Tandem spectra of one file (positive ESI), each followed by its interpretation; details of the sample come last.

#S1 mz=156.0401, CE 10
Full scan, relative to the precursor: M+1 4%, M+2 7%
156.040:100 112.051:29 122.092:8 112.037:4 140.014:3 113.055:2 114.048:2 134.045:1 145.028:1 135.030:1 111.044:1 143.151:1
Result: Tentative composition C5H11KNO2+. This ion alone may not settle the call. Estimated probability 0.71. It comes off at 5.8 min.
Peaks:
  m/z 112.051 C4H11KN+ (loss of CO2)
  m/z 156.040 C5H11KNO2+ precursor

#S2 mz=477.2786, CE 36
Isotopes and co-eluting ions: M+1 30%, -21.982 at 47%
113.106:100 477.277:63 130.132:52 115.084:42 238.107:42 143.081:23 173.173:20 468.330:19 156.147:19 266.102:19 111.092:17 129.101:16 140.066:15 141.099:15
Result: Fragments with one fitting formula: 156.147 C8H18N3+, 113.106 C6H13N2+. It comes off at 5.9 min.

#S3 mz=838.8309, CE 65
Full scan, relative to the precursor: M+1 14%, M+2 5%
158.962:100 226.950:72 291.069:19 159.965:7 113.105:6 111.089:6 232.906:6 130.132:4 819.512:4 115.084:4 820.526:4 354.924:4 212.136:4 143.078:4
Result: Likely salt cluster ion: C12O12F18Na7+. This scan alone may not settle the call. Estimated probability 0.73. It comes off at 6.3 min.

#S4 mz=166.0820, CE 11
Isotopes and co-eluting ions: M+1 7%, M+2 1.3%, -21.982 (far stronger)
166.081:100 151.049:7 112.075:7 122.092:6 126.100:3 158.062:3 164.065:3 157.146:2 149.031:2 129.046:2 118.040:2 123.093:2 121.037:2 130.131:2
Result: Mass differences fit CO2 to 122.092. It comes off at 5.8 min.

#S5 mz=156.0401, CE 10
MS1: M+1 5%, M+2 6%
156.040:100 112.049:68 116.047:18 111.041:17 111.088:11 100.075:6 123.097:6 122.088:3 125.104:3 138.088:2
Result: Tentative composition C5H11KNO2+. This ion alone may not settle the call. It comes off at 6.0 min.

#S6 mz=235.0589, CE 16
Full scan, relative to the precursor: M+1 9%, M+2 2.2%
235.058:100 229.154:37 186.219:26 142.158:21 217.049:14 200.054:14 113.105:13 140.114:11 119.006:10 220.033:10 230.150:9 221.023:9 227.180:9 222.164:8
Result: Mass differences fit H2O to 217.049. It comes off at 6.1 min.

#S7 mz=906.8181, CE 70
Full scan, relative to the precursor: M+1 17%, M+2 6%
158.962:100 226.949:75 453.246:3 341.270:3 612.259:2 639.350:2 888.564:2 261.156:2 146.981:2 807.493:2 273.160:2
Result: Likely salt cluster ion: C13H13O26Na14+. Estimated probability 0.78. It comes off at 6.2 min.

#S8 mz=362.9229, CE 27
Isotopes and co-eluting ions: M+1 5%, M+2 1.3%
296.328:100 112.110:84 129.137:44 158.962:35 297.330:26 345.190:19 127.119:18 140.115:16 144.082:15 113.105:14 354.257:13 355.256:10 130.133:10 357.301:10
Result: Fragments with one fitting formula: 130.133 C6H16N3+, 129.137 C7H17N2+, 112.110 C7H14N+. It comes off at 6.1 min.

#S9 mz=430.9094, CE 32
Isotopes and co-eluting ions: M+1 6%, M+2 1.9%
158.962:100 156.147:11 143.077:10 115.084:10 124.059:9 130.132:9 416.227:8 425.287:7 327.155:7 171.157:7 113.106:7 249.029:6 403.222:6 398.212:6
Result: Fragments with one fitting formula: 130.132 C6H16N3+, 113.106 C6H13N2+. It comes off at 6.1 min.

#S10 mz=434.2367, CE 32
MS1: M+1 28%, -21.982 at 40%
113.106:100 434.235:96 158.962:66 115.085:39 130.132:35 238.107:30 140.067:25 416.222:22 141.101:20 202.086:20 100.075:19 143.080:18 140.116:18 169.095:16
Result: Fragments with one fitting formula: 143.080 C6H11N2O2+, 140.116 C7H14N3+, 130.132 C6H16N3+, 115.085 C5H11N2O+, 113.106 C6H13N2+, 100.075 C5H10NO+. It comes off at 5.9 min.

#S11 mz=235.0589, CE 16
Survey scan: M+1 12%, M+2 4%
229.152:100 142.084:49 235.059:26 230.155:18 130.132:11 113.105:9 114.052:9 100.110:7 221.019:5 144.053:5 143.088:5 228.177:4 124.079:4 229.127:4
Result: Unassigned. It comes off at 5.9 min.

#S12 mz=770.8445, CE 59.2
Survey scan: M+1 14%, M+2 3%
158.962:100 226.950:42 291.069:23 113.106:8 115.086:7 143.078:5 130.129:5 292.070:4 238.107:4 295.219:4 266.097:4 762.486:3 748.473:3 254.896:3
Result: Fragments with one fitting formula: 115.086 C5H11N2O+, 113.106 C6H13N2+. It comes off at 6.2 min.

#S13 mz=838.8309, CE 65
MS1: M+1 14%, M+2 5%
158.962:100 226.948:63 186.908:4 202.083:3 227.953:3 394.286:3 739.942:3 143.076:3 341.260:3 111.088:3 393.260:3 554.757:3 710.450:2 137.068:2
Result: Likely salt cluster ion: C12O12F18Na7+. This scan alone may not settle the call. Estimated probability 0.83. It comes off at 6.0 min.

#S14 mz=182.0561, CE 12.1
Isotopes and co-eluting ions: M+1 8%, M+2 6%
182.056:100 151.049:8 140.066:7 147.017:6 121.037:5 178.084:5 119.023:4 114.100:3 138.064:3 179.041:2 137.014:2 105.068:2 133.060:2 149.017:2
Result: Tentative composition C7H13KNO2+. This ion alone may not settle the call. It comes off at 5.8 min.

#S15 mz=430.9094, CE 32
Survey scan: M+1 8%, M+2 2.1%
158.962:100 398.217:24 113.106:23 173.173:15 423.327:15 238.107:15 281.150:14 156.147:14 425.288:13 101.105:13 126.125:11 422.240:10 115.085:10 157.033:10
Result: Fragments with one fitting formula: 115.085 C5H11N2O+, 113.106 C6H13N2+. It comes off at 6.0 min.

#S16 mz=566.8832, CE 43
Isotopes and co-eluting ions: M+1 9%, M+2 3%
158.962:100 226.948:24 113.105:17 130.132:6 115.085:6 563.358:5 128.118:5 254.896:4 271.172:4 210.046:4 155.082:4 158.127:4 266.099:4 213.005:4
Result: Fragments with one fitting formula: 130.132 C6H16N3+, 113.105 C6H13N2+. It comes off at 6.0 min.

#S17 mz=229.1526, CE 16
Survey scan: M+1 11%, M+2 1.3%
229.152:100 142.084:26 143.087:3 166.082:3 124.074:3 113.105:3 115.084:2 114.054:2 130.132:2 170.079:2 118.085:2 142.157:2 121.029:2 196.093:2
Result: Tentative composition C11H21N2O3+. Estimated probability 0.83. It comes off at 5.8 min.
Peaks:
  m/z 114.054 C5H8NO2+
  m/z 118.085 C5H12NO2+
  m/z 124.074 C7H10NO+
  m/z 142.084 C7H12NO2+ (loss of C4H9NO)
  m/z 142.157 C9H20N+ (loss of C2HNO3)
  m/z 229.152 C11H21N2O3+ precursor

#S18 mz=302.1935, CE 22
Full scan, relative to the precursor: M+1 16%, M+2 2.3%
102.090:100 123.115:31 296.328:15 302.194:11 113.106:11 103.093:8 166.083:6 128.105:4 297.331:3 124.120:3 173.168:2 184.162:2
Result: Ion C15H28NO5+, likely [M+H]+ of C15H27NO5; structure open. This scan alone may not settle the call. Estimated probability 0.90. It comes off at 5.8 min.
Chance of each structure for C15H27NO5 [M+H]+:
  0.39 CC1(C)CC(OC(=O)CCC(=O)O)CC(C)(C)N1CCO
  0.08 CCON1C(C)(C)CC(OC(=O)CCC(=O)O)CC1(C)C
  0.04 CC(O)N1C(C)(C)CC(OC(=O)CCC(=O)O)CC1(C)C
  0.49 none of these
Peaks:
  m/z 102.090 C5H12NO+
  m/z 123.115 C9H15+
  m/z 128.105 C7H14NO+
  m/z 302.194 C15H28NO5+ precursor

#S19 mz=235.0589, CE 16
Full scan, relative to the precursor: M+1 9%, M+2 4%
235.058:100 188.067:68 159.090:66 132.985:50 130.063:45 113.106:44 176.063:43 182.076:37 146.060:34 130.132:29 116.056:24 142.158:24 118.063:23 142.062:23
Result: Fragments with one fitting formula: 130.063 C9H8N+. It comes off at 6.3 min.

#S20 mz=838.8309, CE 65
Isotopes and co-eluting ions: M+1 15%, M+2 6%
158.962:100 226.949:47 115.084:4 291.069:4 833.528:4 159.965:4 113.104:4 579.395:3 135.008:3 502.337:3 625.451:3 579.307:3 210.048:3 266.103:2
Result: Likely salt cluster ion: C12O12F18Na7+. This scan alone may not settle the call. Estimated probability 0.83. It comes off at 6.1 min.

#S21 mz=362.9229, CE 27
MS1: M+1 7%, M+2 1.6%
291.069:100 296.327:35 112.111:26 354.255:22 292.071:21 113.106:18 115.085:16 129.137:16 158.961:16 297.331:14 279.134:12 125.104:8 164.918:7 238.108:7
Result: Fragments with one fitting formula: 129.137 C7H17N2+, 113.106 C6H13N2+, 112.111 C7H14N+. It comes off at 6.3 min.

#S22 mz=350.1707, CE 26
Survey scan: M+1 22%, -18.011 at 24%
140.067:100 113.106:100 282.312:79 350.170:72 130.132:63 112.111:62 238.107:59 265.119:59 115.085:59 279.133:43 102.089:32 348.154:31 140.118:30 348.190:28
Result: Fragments with one fitting formula: 130.132 C6H16N3+, 115.085 C5H11N2O+, 113.106 C6H13N2+, 112.111 C7H14N+. It comes off at 5.9 min.

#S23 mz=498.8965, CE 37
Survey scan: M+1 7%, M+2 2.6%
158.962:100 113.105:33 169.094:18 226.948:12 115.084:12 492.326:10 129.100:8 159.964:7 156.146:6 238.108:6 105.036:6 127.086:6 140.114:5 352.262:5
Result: Fragments with one fitting formula: 127.086 C6H11N2O+, 113.105 C6H13N2+. It comes off at 6.1 min.

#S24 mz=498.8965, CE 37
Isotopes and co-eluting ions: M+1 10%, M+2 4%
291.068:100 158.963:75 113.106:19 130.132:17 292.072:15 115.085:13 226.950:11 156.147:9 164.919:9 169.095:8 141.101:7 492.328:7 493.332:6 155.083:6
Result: Fragments with one fitting formula: 156.147 C8H18N3+, 141.101 C7H13N2O+, 115.085 C5H11N2O+, 113.106 C6H13N2+. It comes off at 6.2 min.

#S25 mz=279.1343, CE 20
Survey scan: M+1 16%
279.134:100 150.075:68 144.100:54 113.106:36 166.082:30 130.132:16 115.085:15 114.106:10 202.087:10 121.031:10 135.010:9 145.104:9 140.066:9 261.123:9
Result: Mass differences fit H2O to 261.123. Fragments with one fitting formula: 115.085 C5H11N2O+, 113.106 C6H13N2+. It comes off at 5.7 min.

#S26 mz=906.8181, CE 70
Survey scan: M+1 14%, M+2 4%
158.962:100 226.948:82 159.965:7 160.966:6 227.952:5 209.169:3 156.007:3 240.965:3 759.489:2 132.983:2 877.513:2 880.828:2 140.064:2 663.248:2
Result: Likely salt cluster ion: C13H13O26Na14+. This scan alone may not settle the call. Estimated probability 0.76. It comes off at 6.0 min.

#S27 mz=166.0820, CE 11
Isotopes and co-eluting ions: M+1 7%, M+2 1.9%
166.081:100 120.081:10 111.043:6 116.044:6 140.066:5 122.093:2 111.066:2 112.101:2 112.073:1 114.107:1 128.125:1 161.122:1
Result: Tentative composition C7H13NNaO2+. This ion alone may not settle the call. It comes off at 6.1 min.

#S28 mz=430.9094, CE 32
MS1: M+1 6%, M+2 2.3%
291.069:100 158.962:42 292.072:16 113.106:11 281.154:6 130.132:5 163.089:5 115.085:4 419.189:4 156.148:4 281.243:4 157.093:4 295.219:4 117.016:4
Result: Fragments with one fitting formula: 130.132 C6H16N3+, 113.106 C6H13N2+. It comes off at 6.3 min.

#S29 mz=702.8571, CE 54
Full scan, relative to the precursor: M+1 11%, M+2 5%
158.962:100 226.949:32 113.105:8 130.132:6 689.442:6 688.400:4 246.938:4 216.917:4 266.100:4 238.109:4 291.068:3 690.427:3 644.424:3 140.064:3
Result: Fragments with one fitting formula: 130.132 C6H16N3+, 113.105 C6H13N2+. It comes off at 6.2 min.

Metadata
Species: Homo sapiens
Acquired on: Agilent 6550 QTOF
Material: follicular fluid
Method: HILIC positive mode
This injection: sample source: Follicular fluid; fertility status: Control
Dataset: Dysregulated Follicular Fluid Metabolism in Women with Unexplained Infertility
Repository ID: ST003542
